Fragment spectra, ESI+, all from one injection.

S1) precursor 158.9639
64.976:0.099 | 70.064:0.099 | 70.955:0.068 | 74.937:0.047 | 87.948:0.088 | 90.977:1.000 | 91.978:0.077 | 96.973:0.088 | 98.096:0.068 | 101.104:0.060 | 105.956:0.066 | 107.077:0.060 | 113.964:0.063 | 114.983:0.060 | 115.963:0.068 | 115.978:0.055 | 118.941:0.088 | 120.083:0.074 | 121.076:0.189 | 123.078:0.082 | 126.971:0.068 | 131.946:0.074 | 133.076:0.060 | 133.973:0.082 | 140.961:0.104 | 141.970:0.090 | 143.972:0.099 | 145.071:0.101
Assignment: Not annotated. Retention 12.1 min.

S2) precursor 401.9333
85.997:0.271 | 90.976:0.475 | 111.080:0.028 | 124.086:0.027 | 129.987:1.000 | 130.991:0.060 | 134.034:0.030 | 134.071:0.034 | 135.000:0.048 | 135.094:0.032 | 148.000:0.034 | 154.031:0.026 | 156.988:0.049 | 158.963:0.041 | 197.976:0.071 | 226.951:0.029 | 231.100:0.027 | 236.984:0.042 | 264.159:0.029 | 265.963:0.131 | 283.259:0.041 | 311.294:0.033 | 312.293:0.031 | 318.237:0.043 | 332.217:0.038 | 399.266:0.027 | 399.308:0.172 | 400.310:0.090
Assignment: Likely inorganic or metal-containing ion. Confidence 0.80. Retention 12.2 min.

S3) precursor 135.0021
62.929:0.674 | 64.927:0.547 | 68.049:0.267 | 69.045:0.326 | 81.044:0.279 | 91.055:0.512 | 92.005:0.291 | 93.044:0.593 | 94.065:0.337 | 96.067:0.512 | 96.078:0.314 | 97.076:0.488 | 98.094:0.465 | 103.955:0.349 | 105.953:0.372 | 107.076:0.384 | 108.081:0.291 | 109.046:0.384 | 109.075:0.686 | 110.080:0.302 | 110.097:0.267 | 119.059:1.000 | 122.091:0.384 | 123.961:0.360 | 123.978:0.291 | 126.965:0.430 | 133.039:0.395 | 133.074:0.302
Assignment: Not annotated. Retention 12.3 min.

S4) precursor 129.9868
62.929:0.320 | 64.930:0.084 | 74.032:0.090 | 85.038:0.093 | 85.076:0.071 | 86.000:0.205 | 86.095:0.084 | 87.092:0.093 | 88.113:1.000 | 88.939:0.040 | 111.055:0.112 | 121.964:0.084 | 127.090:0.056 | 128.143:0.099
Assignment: Not annotated. Retention 12.4 min.

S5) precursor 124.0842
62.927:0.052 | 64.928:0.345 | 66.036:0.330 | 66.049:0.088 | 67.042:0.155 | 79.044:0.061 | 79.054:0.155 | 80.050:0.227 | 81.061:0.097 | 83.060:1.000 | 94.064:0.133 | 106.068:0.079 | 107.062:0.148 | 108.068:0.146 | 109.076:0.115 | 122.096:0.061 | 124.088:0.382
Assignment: Unassigned. Retention 12.5 min.

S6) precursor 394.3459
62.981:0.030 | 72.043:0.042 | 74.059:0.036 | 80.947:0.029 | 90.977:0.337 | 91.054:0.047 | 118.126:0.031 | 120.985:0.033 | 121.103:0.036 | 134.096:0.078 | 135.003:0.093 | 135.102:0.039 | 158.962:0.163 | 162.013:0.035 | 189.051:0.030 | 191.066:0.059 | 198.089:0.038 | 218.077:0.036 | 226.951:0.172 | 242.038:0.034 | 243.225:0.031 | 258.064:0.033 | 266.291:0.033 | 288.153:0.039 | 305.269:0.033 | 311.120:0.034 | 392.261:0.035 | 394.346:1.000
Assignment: Ion formula probably C28H44N+. The call may need more than this one scan. Retention 12.6 min.

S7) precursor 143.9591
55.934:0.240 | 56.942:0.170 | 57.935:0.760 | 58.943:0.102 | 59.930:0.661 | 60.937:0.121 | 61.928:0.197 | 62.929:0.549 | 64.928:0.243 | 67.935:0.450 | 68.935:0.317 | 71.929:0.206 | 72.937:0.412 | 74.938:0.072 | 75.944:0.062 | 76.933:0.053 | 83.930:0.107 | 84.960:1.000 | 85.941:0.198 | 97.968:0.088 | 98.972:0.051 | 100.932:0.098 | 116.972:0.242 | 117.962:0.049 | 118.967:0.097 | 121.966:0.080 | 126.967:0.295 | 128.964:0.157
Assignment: Likely inorganic or metal-containing ion. Confidence 0.80. Retention 13.1 min.

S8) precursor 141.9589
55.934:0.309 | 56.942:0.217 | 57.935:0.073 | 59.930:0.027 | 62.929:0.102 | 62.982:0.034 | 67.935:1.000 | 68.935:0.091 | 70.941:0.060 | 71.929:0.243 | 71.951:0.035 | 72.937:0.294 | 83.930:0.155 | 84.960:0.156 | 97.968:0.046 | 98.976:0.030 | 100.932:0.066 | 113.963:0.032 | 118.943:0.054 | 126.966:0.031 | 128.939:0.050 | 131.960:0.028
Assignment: Likely inorganic or metal-containing ion. Confidence 0.80. Retention 13.3 min.

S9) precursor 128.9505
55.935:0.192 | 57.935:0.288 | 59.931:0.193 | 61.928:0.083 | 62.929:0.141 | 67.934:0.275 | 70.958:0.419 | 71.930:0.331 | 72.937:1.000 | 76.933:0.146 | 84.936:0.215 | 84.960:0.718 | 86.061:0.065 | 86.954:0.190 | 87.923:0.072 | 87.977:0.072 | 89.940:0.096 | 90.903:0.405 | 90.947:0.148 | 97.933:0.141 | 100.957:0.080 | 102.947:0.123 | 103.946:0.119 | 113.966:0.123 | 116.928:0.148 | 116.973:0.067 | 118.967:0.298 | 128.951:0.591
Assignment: Ion formula probably C2H3Cl2O2+. Some main peaks are unassigned, so the spectrum may be mixed. Retention 13.3 min.

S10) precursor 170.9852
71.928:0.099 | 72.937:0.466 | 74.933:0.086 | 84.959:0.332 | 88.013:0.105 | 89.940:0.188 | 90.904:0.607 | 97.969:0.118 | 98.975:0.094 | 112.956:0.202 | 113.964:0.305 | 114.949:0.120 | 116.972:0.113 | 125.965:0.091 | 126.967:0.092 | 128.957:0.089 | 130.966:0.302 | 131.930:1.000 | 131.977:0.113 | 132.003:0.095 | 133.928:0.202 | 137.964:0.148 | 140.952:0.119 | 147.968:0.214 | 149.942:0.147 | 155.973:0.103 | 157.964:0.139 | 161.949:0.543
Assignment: Likely inorganic or metal-containing ion. Confidence 0.80. Retention 13.3 min.

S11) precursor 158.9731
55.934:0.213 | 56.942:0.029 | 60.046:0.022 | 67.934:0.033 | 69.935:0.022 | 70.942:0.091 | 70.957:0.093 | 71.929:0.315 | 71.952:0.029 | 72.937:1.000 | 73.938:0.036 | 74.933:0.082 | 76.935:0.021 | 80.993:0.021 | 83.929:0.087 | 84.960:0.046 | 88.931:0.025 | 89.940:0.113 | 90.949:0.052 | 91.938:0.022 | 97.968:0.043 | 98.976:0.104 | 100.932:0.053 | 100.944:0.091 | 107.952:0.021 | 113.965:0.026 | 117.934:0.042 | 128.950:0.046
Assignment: Likely inorganic or metal-containing ion. Confidence 0.80. Retention 13.4 min.

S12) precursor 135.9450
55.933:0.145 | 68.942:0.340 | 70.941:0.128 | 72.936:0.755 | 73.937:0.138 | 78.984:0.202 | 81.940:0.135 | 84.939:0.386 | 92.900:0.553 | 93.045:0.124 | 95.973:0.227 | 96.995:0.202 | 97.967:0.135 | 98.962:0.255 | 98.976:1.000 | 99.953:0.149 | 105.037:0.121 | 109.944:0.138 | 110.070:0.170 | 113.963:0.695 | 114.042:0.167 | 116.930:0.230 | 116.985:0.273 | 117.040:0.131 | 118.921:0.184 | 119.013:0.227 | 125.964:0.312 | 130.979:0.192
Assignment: No confident match or formula. Retention 13.4 min.

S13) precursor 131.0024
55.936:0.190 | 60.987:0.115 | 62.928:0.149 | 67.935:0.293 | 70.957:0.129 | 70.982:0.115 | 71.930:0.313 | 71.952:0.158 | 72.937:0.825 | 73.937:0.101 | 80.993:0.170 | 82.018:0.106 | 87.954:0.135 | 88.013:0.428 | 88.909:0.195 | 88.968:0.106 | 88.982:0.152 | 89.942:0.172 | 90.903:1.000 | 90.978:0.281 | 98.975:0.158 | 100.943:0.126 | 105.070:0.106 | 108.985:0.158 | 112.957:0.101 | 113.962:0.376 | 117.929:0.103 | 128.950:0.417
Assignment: Neutral losses: CH4O to 98.975, C3H9N to 71.930, C2H4O2 to 70.982. Retention 13.7 min.

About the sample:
Organism: Penicillium solitum
MS platform: impact
Preparation in this study: Fungi grown alone on cheese curd agar; UPLC C18 gradient 10-100% acetonitrile over 12 min, held at 100% for 2 min; MS2 on qTOF (Bruker impact).
Sample: treatment: monoculture (no partner); medium: cheese curd agar; strain: 12
Project: Fungi IKproject pooledbiologicalreplicates MS2
Repository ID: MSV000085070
